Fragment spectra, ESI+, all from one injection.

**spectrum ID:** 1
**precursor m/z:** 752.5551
361.271/1000 "C23H37O3+", 392.291/567, 752.560/269 "C43H79NO7P+ (precursor)", 362.276/207, 612.544/205 "C37H75NO3P+",
611.532/197, 393.290/120, 613.523/113, 484.278/79 "C25H43NO6P+", 614.522/60 "C36H73NO4P+",
119.090/54, 269.232/54, 363.269/53, 91.051/51, 294.316/50 "C20H40N+",
105.063/44, 95.083/38, 390.277/29, 394.292/28, 615.548/28,
387.285/26, 133.099/25, 692.464/24, 734.564/23, 109.105/22,
361.933/21, 93.066/21, 312.314/21
//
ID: Tentatively the lipid PE O-38:5 (C43H78NO7P, [M+H]+). Estimated probability 0.57. tR 1513 s.

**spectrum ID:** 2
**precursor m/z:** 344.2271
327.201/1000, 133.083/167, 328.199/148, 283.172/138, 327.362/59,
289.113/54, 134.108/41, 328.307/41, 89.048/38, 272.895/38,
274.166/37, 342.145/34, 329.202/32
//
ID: Mass differences fit NH3 to 327.201. tR 1537 s.

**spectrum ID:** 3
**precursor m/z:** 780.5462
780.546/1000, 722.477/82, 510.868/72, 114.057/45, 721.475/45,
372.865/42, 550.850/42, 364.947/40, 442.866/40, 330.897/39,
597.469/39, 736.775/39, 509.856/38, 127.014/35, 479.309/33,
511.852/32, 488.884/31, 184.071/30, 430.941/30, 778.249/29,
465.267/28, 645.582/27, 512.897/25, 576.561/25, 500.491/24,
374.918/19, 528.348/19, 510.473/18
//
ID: Ion formula probably C42H80NNaO8P+. Another ion of the same compound would help confirm this. tR 1750 s.

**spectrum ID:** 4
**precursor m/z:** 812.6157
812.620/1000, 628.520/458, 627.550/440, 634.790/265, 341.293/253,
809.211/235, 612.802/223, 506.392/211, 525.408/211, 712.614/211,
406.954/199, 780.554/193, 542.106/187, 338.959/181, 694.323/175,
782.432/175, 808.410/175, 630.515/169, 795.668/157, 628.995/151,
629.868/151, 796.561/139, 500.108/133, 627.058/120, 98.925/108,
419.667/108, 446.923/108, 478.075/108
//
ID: Ion formula probably C46H87NO8P+. This scan alone may not settle the call. Some main peaks are unassigned, so the spectrum may be mixed. tR 1747 s.

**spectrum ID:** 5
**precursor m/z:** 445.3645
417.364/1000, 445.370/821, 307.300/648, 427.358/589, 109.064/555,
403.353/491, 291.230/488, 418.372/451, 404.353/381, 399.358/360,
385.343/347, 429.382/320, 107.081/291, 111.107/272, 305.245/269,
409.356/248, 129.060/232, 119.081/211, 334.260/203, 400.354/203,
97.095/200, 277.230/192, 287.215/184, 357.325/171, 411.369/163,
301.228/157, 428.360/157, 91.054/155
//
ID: Mass differences fit C2H2O to 403.353, CH2O2 to 399.358, C2H4O2 to 385.343. By mass alone: 91.054 C7H7+. Often a marker: 91.054 (benzyl or tropylium); isomers are possible. tR 1561 s.

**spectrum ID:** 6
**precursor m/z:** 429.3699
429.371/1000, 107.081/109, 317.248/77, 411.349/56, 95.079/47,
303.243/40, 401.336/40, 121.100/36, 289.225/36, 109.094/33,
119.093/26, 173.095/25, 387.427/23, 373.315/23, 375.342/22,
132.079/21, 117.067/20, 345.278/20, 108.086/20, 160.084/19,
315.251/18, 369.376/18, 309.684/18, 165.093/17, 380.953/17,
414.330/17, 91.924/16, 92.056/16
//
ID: Ion formula probably C29H49O2+. This scan alone may not settle the call. tR 1518 s.

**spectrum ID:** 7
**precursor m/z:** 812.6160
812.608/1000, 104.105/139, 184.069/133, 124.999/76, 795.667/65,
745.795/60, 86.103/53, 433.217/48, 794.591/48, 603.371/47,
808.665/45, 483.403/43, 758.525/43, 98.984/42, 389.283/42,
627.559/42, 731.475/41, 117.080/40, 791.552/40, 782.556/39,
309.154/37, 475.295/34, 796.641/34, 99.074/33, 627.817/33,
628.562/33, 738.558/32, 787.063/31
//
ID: Ion formula probably C46H87NO8P+. tR 1524 s.

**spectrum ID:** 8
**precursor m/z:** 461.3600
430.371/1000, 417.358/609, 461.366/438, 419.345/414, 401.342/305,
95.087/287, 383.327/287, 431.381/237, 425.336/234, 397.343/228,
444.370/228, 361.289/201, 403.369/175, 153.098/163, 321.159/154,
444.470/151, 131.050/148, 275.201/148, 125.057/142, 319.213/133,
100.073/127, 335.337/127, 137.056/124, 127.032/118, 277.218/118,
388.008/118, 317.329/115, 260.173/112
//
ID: Mass differences fit 2 H2O to 425.336, C2H4O2 to 401.342, CH2O2 + H2O to 397.343. By mass alone: 95.087 C7H11+. tR 1562 s.

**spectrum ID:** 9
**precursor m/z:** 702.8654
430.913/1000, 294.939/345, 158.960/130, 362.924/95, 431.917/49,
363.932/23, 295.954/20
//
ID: Probably not a sample metabolite as such: salt cluster ion, C10H10O20Na11+. Estimated probability 0.60. tR 1743 s.

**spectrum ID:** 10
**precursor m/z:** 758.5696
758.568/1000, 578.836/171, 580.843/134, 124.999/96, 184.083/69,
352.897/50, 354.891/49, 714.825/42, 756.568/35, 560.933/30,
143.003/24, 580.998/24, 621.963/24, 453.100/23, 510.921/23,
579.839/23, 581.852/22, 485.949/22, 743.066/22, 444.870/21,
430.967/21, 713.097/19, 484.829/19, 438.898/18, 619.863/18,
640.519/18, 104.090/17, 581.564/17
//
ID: Ion formula probably C42H81NO8P+. tR 1752 s.

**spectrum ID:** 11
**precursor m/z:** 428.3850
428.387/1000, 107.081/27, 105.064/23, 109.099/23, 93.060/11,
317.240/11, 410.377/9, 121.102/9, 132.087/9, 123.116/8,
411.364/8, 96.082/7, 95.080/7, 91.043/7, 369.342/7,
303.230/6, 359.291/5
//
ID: Mass differences fit H2O to 410.377. By mass alone: 121.102 C9H13+, 105.064 C3H9N2O2+, 96.082 C6H10N+. tR 1559 s.

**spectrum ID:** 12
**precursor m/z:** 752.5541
361.271/1000 "C23H37O3+", 392.294/393, 752.552/326 "C43H79NO7P+ (precursor)", 611.539/199 "C41H71O3+", 362.281/156,
612.534/93 "C40H70NO3+", 613.535/83, 484.275/61, 393.303/60, 609.487/57,
363.276/55, 390.270/49, 391.284/42 "C24H39O4+", 119.075/36, 330.279/35,
485.271/35, 735.519/35, 341.002/34, 91.048/33, 692.473/31,
299.723/30, 711.351/29, 750.503/29, 107.082/28, 328.742/28,
337.232/28, 361.797/28, 571.522/27
//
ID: Tentatively the lipid PE O-38:5 (C43H78NO7P, [M+H]+). Estimated probability 0.58. tR 1546 s.

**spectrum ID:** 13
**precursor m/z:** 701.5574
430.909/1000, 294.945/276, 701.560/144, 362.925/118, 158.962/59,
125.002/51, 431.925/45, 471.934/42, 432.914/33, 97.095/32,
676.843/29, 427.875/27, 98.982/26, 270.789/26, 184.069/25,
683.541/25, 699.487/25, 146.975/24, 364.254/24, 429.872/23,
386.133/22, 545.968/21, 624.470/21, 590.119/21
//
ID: Ion formula probably C39H78N2O6P+. Some main peaks are unassigned, so the spectrum may be mixed. tR 1751 s.

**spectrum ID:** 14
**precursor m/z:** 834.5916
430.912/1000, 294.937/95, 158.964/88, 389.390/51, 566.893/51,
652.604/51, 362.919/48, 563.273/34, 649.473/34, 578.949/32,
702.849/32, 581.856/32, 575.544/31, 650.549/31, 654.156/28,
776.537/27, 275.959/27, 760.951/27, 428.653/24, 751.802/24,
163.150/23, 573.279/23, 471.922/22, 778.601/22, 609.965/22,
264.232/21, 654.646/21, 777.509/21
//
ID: Ion formula probably C46H86NNaO8P+. Another ion of the same compound would help confirm this. Some main peaks are unassigned, so the spectrum may be mixed. tR 1748 s.

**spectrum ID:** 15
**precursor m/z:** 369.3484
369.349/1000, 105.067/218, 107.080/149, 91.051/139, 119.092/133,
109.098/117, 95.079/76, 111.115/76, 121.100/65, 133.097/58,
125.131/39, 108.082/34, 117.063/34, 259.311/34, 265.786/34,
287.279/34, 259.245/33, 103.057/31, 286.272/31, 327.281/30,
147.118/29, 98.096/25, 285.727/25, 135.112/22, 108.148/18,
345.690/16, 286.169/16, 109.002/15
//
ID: Formula candidates: C22H45N2O2+ (score 0.13, explains 60%). By mass alone: 125.131 C9H17+, 107.080 C3H11N2O2+, 98.096 C6H12N+. tR 1555 s.

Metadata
Sample origin: Homo sapiens
Instrument: micrOTOF-Q II
Method: reverse phase C18, ESI positive, micrOTOF-Q II
Extract: acetonitrile-methanol (1:1)
Material: blood
Clinical group: COVID-19 (SARS-CoV-2), hospitalized
Title: Randomized clinical trial for the treatment of moderate to severe cases of the disease caused by the new coronavirus-2019 with chloroquine and placebo versus chloroquine and colchicine
MassIVE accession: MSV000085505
